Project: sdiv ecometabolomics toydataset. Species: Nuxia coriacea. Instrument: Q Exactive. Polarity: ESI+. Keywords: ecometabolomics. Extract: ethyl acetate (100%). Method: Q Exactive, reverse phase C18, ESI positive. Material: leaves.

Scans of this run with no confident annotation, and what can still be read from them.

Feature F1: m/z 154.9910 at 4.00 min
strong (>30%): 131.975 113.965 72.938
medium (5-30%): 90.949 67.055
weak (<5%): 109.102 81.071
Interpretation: Reads as inorganic or metal-containing ion. Estimated probability 0.80.

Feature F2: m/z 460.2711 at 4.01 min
strong (>30%): 119.086 [C9H11+]
medium (5-30%): 415.212 [C24H31O6+ loss of C2H7N] 135.081 [C9H11O+] 107.086 [C8H11+]
Interpretation: Ion formula probably C26H38NO6+. A better scan would help confirm this. Estimated probability 0.72.

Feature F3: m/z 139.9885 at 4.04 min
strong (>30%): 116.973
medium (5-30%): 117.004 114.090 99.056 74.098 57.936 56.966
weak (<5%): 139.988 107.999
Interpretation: Reads as inorganic or metal-containing ion. A better scan would help confirm this. Estimated probability 0.75.

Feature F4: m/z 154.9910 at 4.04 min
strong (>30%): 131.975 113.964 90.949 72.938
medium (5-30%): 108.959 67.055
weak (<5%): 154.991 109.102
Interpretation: Reads as inorganic or metal-containing ion. Estimated probability 0.80.

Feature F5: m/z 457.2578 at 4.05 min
strong (>30%): 457.258 [precursor]
medium (5-30%): 377.843 293.209 [C16H30NaO3+] 187.036 [C9H8NaO3+]
weak (<5%): 377.888 377.799 95.992 88.113
Interpretation: C25H38NaO6+; most likely C25H38O6 as [M+Na]+. No structure assigned. A better scan would help confirm this. Estimated probability 0.76.

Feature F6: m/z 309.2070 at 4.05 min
strong (>30%): 309.206 [precursor] 291.195 137.096 [C9H13O+] 111.081 [C7H11O+] 95.086 [C7H11+]
medium (5-30%): 273.185 [C18H25O2+ loss of 2 H2O] 263.201 [C17H27O2+ loss of CH2O2] 245.048 119.086 [C9H11+] 111.008 [C5H3O3+] 109.102 [C8H13+] 107.086 [C8H11+] 93.070 [C7H9+] 91.055 [C7H7+] 83.086 [C6H11+] 81.070 [C6H9+] 79.055 [C6H7+] 67.055 [C5H7+]
Interpretation: Composition C18H29O4+; not identified further. Estimated probability 1.00.

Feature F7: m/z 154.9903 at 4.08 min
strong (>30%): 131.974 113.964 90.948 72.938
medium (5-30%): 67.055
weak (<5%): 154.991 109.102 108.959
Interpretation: Reads as inorganic or metal-containing ion. Estimated probability 0.80.

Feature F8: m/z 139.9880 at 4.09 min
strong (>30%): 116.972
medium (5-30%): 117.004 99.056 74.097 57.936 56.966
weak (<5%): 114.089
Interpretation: Reads as inorganic or metal-containing ion. A better scan would help confirm this. Estimated probability 0.78.
